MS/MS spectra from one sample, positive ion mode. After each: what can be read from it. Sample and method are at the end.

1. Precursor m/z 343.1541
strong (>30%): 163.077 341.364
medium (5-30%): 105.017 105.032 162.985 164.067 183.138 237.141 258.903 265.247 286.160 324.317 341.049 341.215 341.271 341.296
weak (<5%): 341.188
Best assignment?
Main product ions: 163.077 C10H11O2+, 105.017 C3H5O4+. [M+H]+ of C20H22O5; best candidate, uncertain: Di(propylene glycol) dibenzoate, CC(COCC(C)OC(=O)c1ccccc1)OC(=O)c1ccccc1. Elutes at 8.9 min.

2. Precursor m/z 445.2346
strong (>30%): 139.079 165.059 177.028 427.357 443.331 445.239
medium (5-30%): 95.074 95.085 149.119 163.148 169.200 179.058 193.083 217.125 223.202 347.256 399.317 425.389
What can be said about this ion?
Precursor loses H3PO4 to 347.256. No confident formula. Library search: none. Elutes at 8.7 min.

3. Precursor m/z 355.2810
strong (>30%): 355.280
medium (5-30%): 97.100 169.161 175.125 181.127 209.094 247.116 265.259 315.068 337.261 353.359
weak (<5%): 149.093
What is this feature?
Best ion formula, uncertain: C21H39O4+. This scan alone may not settle the call. Elutes at 8.9 min.

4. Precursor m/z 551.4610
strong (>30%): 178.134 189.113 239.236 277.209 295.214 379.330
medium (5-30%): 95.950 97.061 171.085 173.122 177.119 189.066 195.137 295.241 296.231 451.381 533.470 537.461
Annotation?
Best ion formula, uncertain: C34H63O5+. This scan alone may not settle the call. Much of the strong signal is not assigned to this ion. Elutes at 9.3 min.

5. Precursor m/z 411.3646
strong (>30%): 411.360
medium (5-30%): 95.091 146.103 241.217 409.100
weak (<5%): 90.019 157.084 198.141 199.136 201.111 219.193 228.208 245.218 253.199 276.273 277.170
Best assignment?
Best ion formula, uncertain: C29H47O+. This scan alone may not settle the call. Elutes at 9.7 min.

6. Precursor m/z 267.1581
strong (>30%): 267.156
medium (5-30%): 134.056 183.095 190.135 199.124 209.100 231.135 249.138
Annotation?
Best ion formula, uncertain: C15H23O4+. This scan alone may not settle the call. Elutes at 9.3 min.

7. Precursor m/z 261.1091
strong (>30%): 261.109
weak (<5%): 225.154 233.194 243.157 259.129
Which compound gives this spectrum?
Ion formula C13H18NaO4+; adduct and structure open. Another ion of the same compound would help confirm this. Elutes at 9.1 min.

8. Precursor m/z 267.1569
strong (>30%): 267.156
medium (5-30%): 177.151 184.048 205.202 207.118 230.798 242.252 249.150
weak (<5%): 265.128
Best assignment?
Ion formula C13H24NaO4+; adduct and structure open. This scan alone may not settle the call. Elutes at 9.9 min.

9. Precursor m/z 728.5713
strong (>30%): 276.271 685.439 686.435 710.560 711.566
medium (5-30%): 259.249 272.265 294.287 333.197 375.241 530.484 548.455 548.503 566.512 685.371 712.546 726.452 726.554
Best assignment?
Precursor loses H2O to 710.560. A weak lead: HexCer 35:2;O3, C41H77NO9, [M+H]+. This scan alone may not settle the call. Elutes at 8.7 min.

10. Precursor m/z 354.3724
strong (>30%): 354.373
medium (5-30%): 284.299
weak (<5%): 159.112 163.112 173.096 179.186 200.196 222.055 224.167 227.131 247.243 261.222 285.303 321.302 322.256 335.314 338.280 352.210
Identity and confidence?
Best ion formula, uncertain: C23H48NO+. This scan alone may not settle the call. Elutes at 8.7 min.

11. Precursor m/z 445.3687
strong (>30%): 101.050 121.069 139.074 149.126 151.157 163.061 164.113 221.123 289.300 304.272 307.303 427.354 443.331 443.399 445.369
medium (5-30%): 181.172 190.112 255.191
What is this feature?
Best ion formula, uncertain: C29H49O3+. This scan alone may not settle the call. Much of the strong signal is not assigned to this ion. Elutes at 8.8 min.

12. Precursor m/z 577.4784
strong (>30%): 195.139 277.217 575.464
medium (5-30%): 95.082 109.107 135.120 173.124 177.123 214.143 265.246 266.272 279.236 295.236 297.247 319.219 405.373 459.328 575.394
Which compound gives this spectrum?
Best ion formula, uncertain: C36H65O5+. This scan alone may not settle the call. Much of the strong signal is not assigned to this ion. Elutes at 9.5 min.

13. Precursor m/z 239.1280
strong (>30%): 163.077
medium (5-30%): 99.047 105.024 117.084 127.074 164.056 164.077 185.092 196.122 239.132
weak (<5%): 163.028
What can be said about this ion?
Ion formula C13H19O4+; adduct and structure open. This scan alone may not settle the call. Much of the strong signal is not assigned to this ion. Elutes at 9.3 min.

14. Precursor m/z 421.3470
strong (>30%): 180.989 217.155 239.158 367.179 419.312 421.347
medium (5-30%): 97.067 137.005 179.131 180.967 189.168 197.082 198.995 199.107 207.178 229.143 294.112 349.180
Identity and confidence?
Best ion formula, uncertain: C30H45O+. This scan alone may not settle the call. Much of the strong signal is not assigned to this ion. Elutes at 8.7 min.

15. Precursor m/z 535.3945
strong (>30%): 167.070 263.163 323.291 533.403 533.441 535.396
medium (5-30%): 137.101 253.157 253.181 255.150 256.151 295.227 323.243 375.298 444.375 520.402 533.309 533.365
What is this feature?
Best ion formula, uncertain: C30H56NaO6+. Another ion of the same compound would help confirm this. Elutes at 8.7 min.

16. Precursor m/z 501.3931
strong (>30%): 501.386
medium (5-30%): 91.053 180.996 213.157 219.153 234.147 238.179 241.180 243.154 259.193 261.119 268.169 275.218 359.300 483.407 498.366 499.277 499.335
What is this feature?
Best ion formula, uncertain: C30H54NaO4+. Another ion of the same compound would help confirm this. Elutes at 9.0 min.

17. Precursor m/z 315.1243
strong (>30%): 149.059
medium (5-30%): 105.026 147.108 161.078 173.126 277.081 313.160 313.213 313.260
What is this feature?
[M+H]+ of C18H18O5; best candidate, uncertain: Diethylene glycol dibenzoate, O=C(OCCOCCOC(=O)c1ccccc1)c1ccccc1. This scan alone may not settle the call. Elutes at 8.6 min.
Candidates for C18H18O5 [M+H]+, with the chance of each: Diethylene glycol dibenzoate, O=C(OCCOCCOC(=O)c1ccccc1)c1ccccc1 (0.62) | other (0.38)

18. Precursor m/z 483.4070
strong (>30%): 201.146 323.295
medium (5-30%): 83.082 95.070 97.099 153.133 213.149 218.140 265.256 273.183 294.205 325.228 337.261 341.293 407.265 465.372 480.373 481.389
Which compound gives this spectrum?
Best ion formula, uncertain: C29H55O5+. This scan alone may not settle the call. Much of the strong signal is not assigned to this ion. Elutes at 8.6 min.

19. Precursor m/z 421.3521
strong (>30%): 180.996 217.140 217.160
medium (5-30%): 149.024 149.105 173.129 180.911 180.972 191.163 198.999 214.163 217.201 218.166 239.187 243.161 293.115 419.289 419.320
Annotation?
Best ion formula, uncertain: C23H49O6+. This spectrum alone may not be enough to confirm it. Elutes at 8.7 min.

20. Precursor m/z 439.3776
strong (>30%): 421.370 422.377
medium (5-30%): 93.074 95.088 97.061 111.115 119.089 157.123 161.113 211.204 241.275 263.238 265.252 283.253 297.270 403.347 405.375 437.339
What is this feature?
Precursor loses H2O to 421.370. Main product ions: 421.370 C27H49O3+, 265.252 C18H33O+, 157.123 C9H17O2+. Best ion formula, uncertain: C27H51O4+. Elutes at 8.6 min.

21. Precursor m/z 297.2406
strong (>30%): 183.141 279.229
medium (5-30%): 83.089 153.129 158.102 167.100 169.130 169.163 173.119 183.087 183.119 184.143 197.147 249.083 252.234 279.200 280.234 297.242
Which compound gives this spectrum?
Precursor loses H2O to 279.229. Best ion formula, uncertain: C18H33O3+. This scan alone may not settle the call. Much of the strong signal is not assigned to this ion. Elutes at 9.4 min.

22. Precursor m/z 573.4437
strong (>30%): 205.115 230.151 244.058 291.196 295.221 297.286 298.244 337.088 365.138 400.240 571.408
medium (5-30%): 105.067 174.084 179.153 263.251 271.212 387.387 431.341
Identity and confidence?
Best ion formula, uncertain: C34H62NaO5+. Another ion of the same compound would help confirm this. Elutes at 9.1 min.

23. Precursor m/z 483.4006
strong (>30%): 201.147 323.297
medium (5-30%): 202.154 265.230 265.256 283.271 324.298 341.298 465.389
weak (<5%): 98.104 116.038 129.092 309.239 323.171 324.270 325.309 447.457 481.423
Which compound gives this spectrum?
Precursor loses H2O to 465.389. Best ion formula, uncertain: C29H55O5+. Elutes at 8.6 min.

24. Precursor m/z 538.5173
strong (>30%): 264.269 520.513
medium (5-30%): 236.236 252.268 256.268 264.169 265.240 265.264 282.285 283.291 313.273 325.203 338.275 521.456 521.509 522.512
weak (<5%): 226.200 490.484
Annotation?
Precursor loses H2O to 520.513. A weak lead: Cer 34:1;O2, C34H67NO3, [M+H]+. Elutes at 9.9 min.

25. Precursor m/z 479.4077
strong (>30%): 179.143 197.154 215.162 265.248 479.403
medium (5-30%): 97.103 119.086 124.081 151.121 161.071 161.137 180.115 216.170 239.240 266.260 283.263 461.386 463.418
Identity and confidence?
Tentative formulas, best first: C30H55O4+ 0.67. If right, neutral C30H54O4, [M+H]+. If C30H55O4+: fragment formulas: 215.162 C12H23O3+, 197.154 C12H21O2+, 179.143 C12H19O+. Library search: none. Elutes at 9.0 min.

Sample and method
Species: Homo sapiens
Acquired on: maXis
Preparation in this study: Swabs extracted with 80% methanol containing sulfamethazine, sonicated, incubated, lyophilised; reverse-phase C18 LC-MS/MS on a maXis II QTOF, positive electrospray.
Run details: extract: 80% methanol; clinical group: deceased; method: reverse phase C18, positive ESI, maXis II; material: skin swab; treatment: decomposition of donor body outdoors
Project: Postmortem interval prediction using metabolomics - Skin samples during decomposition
